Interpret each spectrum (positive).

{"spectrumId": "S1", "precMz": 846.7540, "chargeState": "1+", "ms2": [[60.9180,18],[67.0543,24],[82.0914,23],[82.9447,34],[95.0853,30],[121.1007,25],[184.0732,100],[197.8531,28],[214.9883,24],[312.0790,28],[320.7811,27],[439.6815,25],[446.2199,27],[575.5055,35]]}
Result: Fragments with one fitting formula: 121.1007 C9H13+, 95.0853 C7H11+, 67.0543 C5H7+. Observed at 15.6 min.

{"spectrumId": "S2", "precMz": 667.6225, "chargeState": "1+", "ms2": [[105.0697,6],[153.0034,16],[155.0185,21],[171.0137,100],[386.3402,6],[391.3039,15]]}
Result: Best ion formula, uncertain: C45H80NO2+. What was isolated is the M+1 isotope of that ion. Observed at 15.6 min.

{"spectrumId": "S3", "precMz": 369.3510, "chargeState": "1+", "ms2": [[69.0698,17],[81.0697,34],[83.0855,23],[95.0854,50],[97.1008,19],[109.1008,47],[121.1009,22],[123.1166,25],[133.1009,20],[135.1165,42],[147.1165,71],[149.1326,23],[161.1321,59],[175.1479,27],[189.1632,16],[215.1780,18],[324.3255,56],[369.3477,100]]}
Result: Fragments with one fitting formula: 161.1321 C12H17+, 149.1326 C11H17+, 147.1165 C11H15+, 135.1165 C10H15+, 133.1009 C10H13+, 123.1166 C9H15+, 121.1009 C9H13+, 109.1008 C8H13+, 97.1008 C7H13+, 95.0854 C7H11+, 83.0855 C6H11+, 81.0697 C6H9+, 69.0698 C5H9+. Observed at 15.7 min.

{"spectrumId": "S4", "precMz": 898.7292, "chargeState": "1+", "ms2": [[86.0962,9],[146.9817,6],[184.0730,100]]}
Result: C52H101NO8P+; most likely C52H100NO8P as [M+H]+. No structure assigned. Class: Glycerophospholipids. A better scan would help confirm this. Estimated probability 0.83. Observed at 15.7 min.
Annotated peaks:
  184.0730 C5H15NO4P+
  86.0962 C5H12N+

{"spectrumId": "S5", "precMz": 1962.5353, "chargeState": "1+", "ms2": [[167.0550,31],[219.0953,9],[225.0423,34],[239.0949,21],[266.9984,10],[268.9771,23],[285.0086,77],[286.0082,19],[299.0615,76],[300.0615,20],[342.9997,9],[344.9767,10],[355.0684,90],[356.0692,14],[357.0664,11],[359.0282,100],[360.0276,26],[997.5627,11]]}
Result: Reads as siloxane background ion. Estimated probability 0.95. Observed at 15.7 min.

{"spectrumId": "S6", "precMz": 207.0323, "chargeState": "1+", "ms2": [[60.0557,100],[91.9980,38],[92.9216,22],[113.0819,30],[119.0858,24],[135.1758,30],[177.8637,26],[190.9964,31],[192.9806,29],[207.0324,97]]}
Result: Not annotated. Observed at 15.7 min.

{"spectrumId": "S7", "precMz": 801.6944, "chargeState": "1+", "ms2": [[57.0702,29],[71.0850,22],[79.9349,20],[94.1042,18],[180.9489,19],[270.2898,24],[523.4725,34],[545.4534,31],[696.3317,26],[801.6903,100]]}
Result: Best ion formula, uncertain: C49H94NaO6+. Observed at 15.8 min.
Annotated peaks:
  801.6903 C49H94NaO6+ (precursor)
  545.4534 C33H62NaO4+
  523.4725 C33H63O4+
  71.0850 C5H11+
  57.0702 C4H9+

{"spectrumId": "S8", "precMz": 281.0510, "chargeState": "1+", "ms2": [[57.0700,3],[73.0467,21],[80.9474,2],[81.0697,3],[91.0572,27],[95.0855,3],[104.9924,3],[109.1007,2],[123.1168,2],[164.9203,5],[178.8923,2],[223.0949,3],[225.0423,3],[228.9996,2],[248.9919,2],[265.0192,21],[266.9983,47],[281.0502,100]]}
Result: Reads as siloxane background ion. Estimated probability 0.95. Observed at 15.8 min.

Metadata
Organism or sample type: Homo sapiens
Acquired on: Thermo Q Exactive Orbitrap
Sample metadata: material: lung cancer cells; time: 24 hours; method: reversed phase C18, positive mode; strain: A549; genotype: wild type; treatment: 10pc FBS and [U-13C6] glucose
Study: Compare lipid homeostasis in two distinct non-small cell lung cancer cell lines
Accession: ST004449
